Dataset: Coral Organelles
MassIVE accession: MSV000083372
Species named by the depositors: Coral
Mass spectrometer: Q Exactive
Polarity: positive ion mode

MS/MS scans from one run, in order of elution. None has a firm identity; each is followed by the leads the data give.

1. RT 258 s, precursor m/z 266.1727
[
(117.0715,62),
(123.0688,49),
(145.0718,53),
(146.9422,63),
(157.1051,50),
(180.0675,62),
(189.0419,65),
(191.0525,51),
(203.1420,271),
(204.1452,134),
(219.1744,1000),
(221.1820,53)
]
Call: Best ion formula, uncertain: C13H25NNaO3+. This ion alone may not settle the call. Some main peaks are unassigned, so the spectrum may be mixed.

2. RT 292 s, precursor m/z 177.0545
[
(121.0297,509),
(149.0240,1000) C8H5O3+ (loss of C2H4),
(150.0262,134)
]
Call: Tentatively Monoethyl phthalate, CCOC(=O)c1ccccc1C(=O)O (C10H10O4, [M+H-H2O]+). A better scan would help confirm this. Confidence 0.59.
Structure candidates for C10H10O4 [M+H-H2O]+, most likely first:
- Monoethyl phthalate, CCOC(=O)c1ccccc1C(=O)O 59%
- other 41%

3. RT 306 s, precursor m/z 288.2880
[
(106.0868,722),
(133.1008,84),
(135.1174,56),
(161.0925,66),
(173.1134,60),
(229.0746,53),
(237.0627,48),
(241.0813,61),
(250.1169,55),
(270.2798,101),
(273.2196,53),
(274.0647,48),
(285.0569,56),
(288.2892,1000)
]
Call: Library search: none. Formula: undetermined.

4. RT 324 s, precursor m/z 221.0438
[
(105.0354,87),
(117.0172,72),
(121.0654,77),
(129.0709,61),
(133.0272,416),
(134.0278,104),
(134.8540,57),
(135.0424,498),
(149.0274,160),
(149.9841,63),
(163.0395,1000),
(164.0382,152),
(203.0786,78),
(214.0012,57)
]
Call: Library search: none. Formula: undetermined. Neutral losses: C3H2O3 to 135.0424. Low-mass fragments fit 121.0654 C8H9O+.

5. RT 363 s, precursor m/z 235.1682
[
(97.0594,61),
(121.1100,55),
(123.0435,93) C7H7O2+ (loss of C8H16),
(125.0914,70),
(133.0994,57),
(136.0527,66),
(163.0417,64),
(179.1068,1000) C11H15O2+ (loss of C4H8),
(180.1055,104),
(181.1177,70),
(201.0797,61),
(219.1411,94),
(219.1710,72),
(235.1702,554) precursor
]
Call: Tentatively 3,5-Ditert-butyl-4-hydroxybenzaldehyde, CC(C)(C)c1cc(C=O)cc(C(C)(C)C)c1O (C15H22O2, [M+H]+). A better scan would help confirm this. Confidence 0.65.
Structure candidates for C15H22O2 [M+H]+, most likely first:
- 3,5-Ditert-butyl-4-hydroxybenzaldehyde, CC(C)(C)c1cc(C=O)cc(C(C)(C)C)c1O 65%
- 3,5-Di-tert-butylsalicylaldehyde, CC(C)(C)c1cc(C=O)c(O)c(C(C)(C)C)c1 15%
- other 20%

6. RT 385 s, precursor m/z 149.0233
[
(108.0190,42),
(109.0268,51),
(111.0471,47),
(121.0276,532) C7H5O2+ (loss of CO),
(122.0314,159),
(123.0403,61),
(149.0233,1000) precursor
]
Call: Ion formula C8H5O3+; adduct and structure open. A better scan would help confirm this. Confidence 0.98.

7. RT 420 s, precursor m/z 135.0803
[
(95.0505,346),
(96.0525,72),
(105.0706,72) C8H9+ (loss of CH2O),
(107.0499,1000) C7H7O+ (loss of C2H4),
(108.0525,62),
(115.0534,104),
(119.0512,68),
(120.0565,108) C8H8O+•,
(135.0790,55) precursor
]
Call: Ion C9H11O+, likely [M+H-H2O]+ of C9H12O2; structure open. A better scan would help confirm this. Confidence 0.80.
Structure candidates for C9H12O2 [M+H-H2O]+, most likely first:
- 1-phenoxypropan-2-ol, CC(O)COc1ccccc1 14%
- 3-phenoxypropan-1-ol, OCCCOc1ccccc1 4%
- 2-phenoxy-1-Propanol, CC(CO)Oc1ccccc1 3%
- other 79%

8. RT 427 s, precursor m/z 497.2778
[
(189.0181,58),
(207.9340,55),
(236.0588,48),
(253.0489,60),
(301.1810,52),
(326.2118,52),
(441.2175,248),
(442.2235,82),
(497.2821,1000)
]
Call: Best ion formula, uncertain: C28H43NaO4P+. This ion alone may not settle the call.

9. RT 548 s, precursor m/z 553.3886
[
(313.1801,1000) C15H30NaO3S+,
(314.1797,142),
(315.1782,59),
(553.3879,157) precursor
]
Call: Ion C30H58NaO5S+, likely [M+Na]+ of C30H58O5S; structure open. Confidence 0.71.
Structure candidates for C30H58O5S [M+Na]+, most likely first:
- Didodecyl 3,3'-sulphinylbispropionate, CCCCCCCCCCCCOC(=O)CC[S+]([O-])CCC(=O)OCCCCCCCCCCCC 37%
- other 63%

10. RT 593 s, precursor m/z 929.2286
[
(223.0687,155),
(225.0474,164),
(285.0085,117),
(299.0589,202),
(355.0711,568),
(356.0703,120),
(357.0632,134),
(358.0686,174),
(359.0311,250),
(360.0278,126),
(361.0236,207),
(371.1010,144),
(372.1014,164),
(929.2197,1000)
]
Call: Likely siloxane background ion. A better scan would help confirm this. Confidence 0.93.

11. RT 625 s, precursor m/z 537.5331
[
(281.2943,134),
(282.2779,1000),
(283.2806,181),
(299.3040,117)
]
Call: Ion formula C34H69N2O2+; adduct and structure open. A better scan would help confirm this.

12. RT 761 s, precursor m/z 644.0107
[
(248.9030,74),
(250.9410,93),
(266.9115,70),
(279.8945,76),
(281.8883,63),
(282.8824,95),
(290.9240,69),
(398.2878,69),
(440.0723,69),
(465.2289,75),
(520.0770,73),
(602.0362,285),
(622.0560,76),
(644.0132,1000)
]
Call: Likely inorganic or metal-containing ion. Confidence 0.65.
